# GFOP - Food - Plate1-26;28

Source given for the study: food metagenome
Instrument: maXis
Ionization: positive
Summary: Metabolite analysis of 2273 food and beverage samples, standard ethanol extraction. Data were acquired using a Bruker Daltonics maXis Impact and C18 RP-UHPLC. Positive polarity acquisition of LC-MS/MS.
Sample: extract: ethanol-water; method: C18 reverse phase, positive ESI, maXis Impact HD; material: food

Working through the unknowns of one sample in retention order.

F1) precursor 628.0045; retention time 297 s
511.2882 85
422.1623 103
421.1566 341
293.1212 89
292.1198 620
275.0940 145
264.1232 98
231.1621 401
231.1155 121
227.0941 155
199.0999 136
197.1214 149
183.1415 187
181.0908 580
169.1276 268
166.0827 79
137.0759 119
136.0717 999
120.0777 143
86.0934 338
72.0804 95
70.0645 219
Small ions: 72.0804 C4H10N+, 70.0645 C4H8N+. Commonly read as 70.0645 (proline immonium), though other structures fit.

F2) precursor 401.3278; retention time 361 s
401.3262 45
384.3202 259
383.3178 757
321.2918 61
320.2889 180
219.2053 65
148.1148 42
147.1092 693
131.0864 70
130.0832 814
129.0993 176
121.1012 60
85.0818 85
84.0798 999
Neutral losses: H2O to 383.3178. Small ions: 121.1012 C9H13+, 84.0798 C5H10N+. Commonly read as 84.0798 (lysine or pipecolate immonium), though other structures fit.

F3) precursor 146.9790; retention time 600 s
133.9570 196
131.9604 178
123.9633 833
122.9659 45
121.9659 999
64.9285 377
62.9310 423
Likely inorganic or metal-containing ion.

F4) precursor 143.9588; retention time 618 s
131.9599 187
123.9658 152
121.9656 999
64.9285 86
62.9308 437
Likely inorganic or metal-containing ion.

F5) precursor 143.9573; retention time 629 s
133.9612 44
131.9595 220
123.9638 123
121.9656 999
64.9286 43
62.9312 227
Likely inorganic or metal-containing ion.

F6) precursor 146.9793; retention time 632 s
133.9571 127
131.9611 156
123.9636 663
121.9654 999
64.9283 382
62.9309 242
Likely inorganic or metal-containing ion.

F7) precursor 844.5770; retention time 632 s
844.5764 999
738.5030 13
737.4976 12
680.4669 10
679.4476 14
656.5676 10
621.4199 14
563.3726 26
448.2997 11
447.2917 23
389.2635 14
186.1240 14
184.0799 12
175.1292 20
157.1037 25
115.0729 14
Best ion formula, uncertain: C47H84NNaO8P+. This ion alone may not settle the call.

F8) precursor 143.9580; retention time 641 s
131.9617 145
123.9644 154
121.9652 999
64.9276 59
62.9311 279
Likely inorganic or metal-containing ion.

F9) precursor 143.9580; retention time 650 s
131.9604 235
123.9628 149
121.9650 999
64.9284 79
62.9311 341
Likely inorganic or metal-containing ion.

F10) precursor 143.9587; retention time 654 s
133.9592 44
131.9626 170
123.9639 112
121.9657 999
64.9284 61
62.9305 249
Likely inorganic or metal-containing ion.

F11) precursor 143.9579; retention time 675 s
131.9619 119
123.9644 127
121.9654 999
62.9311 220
Likely inorganic or metal-containing ion.

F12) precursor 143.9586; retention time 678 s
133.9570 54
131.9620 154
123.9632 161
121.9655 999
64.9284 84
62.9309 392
Likely inorganic or metal-containing ion.

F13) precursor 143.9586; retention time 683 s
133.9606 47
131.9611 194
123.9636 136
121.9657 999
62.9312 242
Likely inorganic or metal-containing ion.

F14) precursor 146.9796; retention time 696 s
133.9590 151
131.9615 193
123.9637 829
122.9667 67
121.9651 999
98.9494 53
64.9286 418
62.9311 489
Likely inorganic or metal-containing ion.

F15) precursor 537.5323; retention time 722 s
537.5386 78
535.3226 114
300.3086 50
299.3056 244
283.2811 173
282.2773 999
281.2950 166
Tentatively N-[2-(hexadecanoylamino)ethyl]hexadecanamide, CCCCCCCCCCCCCCCC(=O)NCCNC(=O)CCCCCCCCCCCCCCC or a related isomer (C34H68N2O2, [M+H]+). Class: Fatty Acyls.
Assigned peaks: 537.5386 = C34H69N2O2+ (precursor); 299.3056 = C18H39N2O+; 282.2773 = C18H36NO+; 281.2950 = C18H37N2+
Chance of each structure for C34H68N2O2 [M+H]+: 68% N-[2-(hexadecanoylamino)ethyl]hexadecanamide, CCCCCCCCCCCCCCCC(=O)NCCNC(=O)CCCCCCCCCCCCCCC; 32% something else
